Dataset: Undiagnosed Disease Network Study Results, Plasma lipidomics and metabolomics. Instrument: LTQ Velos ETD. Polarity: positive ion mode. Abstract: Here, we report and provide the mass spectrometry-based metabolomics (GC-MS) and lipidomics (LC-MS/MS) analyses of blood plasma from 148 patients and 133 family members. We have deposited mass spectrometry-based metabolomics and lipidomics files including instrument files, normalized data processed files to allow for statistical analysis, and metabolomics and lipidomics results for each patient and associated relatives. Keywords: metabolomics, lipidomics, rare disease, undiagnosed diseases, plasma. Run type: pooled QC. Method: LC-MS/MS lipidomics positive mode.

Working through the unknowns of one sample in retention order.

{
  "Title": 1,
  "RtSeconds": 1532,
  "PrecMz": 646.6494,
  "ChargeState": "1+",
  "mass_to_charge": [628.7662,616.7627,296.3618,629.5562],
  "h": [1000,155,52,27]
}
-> Tentative composition C43H84NO2+. This scan alone may not settle the call. Some main peaks are unassigned, so the spectrum may be mixed.

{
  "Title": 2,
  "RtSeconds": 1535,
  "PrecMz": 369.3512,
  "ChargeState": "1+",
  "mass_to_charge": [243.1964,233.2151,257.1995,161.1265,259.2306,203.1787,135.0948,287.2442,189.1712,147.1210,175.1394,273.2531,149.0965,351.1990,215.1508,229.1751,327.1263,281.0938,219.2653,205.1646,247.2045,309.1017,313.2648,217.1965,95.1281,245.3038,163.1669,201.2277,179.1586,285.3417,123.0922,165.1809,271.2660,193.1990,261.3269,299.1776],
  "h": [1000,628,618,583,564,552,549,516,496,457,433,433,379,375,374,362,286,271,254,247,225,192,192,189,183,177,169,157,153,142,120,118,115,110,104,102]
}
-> Low-mass fragments fit 149.0965 C10H13O+, 123.0922 C7H11N2+. Formula: undetermined. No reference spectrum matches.

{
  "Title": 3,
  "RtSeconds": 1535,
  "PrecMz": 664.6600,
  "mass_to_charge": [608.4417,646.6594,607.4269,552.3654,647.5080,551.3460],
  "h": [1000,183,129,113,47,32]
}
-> Tentative composition C43H86NO3+. This scan alone may not settle the call. Some main peaks are unassigned, so the spectrum may be mixed.

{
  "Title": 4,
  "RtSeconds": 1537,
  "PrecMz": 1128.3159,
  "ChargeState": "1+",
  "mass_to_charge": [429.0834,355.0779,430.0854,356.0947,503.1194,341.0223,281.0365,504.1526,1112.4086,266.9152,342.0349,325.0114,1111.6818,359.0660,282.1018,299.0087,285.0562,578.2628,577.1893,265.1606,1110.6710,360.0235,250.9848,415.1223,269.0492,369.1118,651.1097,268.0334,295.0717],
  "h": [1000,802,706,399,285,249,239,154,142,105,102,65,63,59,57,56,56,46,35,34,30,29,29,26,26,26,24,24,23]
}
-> Likely siloxane background ion. This scan alone may not settle the call. Estimated probability 0.93.

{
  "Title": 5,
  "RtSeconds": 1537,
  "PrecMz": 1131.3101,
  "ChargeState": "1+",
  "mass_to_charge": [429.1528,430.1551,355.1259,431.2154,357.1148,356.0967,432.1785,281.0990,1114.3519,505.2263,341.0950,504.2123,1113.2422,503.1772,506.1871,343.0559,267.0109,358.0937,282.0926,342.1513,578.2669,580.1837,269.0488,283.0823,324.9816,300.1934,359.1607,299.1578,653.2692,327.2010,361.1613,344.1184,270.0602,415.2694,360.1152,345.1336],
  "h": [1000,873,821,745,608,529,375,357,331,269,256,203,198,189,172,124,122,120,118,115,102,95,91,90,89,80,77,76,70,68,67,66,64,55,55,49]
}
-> Likely siloxane background ion. This scan alone may not settle the call. Estimated probability 0.93.

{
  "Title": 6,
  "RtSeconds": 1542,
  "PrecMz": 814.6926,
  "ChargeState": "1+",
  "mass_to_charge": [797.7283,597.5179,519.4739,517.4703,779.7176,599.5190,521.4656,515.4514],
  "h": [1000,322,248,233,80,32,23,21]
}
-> Tentative composition C51H92NO6+. Some main peaks are unassigned, so the spectrum may be mixed.

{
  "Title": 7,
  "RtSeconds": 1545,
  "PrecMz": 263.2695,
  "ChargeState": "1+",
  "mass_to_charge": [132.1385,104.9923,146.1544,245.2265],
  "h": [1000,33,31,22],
  "label": ["C7H18NO+","","",""]
}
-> Tentative composition C14H35N2O2+. Estimated probability 0.74.

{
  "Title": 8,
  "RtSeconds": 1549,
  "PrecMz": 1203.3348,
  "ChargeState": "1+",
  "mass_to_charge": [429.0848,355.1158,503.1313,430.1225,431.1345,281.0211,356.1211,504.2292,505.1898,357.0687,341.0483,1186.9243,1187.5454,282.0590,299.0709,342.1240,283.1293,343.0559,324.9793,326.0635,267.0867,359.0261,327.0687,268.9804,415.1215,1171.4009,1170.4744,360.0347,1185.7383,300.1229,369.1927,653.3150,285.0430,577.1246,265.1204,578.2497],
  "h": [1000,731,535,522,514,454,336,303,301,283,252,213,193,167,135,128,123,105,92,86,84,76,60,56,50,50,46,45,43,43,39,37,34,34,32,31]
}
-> Likely siloxane background ion. This scan alone may not settle the call. Estimated probability 0.93.

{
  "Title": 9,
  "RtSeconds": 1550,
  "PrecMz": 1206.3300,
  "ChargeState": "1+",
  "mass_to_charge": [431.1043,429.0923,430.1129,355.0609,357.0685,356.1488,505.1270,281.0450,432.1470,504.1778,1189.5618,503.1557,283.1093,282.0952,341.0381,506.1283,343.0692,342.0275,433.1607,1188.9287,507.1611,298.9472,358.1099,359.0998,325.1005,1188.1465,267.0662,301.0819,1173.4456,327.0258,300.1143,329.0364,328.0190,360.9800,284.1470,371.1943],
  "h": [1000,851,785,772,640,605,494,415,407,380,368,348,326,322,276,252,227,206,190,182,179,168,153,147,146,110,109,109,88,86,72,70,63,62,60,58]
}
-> Likely siloxane background ion. This scan alone may not settle the call. Estimated probability 0.93.

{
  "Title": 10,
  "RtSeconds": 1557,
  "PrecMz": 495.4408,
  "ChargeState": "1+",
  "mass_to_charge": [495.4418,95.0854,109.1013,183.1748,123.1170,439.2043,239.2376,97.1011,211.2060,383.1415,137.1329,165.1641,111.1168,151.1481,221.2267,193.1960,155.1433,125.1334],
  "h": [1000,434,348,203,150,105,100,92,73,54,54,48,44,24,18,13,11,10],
  "label": ["precursor","C7H11+","C8H13+","C12H23O+","C9H15+","","C16H31O+","C7H13+","C14H27O+","","C10H17+","C12H21+","C8H15+","C11H19+","C16H29+","","",""]
}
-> Tentative composition C31H59O4+.

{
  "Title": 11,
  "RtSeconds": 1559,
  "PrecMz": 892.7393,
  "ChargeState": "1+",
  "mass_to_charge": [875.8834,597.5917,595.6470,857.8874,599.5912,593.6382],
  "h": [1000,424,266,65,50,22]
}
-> Tentative composition C57H98NO6+. This scan alone may not settle the call. Some main peaks are unassigned, so the spectrum may be mixed.

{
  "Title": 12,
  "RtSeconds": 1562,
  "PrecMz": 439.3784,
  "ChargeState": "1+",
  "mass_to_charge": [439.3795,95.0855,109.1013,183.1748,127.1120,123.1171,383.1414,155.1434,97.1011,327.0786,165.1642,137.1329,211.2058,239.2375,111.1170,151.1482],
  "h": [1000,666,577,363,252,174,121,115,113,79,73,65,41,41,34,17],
  "label": ["precursor","C7H11+","C8H13+","C12H23O+","C8H15O+","C9H15+","","C10H19O+","C7H13+","","C12H21+","C10H17+","C14H27O+","C16H31O+","C8H15+",""]
}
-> Tentative composition C27H51O4+. Class: Glycerolipids. Estimated probability 0.80.

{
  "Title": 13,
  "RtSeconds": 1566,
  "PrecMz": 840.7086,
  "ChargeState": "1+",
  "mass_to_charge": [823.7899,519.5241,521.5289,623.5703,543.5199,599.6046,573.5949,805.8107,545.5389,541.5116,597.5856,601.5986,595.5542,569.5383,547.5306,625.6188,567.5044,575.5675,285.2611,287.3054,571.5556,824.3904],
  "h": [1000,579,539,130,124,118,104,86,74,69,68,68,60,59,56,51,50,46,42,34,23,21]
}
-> Tentative composition C53H94NO6+.

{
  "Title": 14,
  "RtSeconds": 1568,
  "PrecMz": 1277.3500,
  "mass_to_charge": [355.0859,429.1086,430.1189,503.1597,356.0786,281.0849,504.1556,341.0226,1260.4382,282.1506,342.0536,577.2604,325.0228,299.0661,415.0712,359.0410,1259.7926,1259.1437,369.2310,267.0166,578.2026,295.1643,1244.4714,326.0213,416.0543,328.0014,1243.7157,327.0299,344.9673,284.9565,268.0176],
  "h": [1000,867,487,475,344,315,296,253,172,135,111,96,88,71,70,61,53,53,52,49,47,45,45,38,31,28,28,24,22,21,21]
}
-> Likely siloxane background ion. This scan alone may not settle the call. Estimated probability 0.93.

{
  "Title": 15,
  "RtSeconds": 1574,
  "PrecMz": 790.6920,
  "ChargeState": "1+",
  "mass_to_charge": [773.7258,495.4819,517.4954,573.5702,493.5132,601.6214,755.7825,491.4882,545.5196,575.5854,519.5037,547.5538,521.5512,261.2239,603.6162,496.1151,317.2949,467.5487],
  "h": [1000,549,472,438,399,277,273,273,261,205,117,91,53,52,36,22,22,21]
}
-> Composition C49H92NO6+; not identified further. This scan alone may not settle the call.

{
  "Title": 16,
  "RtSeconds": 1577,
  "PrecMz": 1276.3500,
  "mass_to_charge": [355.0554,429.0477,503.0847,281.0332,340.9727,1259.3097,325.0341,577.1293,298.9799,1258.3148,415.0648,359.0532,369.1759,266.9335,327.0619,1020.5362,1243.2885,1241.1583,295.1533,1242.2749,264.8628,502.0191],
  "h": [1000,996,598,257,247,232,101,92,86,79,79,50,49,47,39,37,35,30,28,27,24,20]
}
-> Likely siloxane background ion. This scan alone may not settle the call. Estimated probability 0.91.
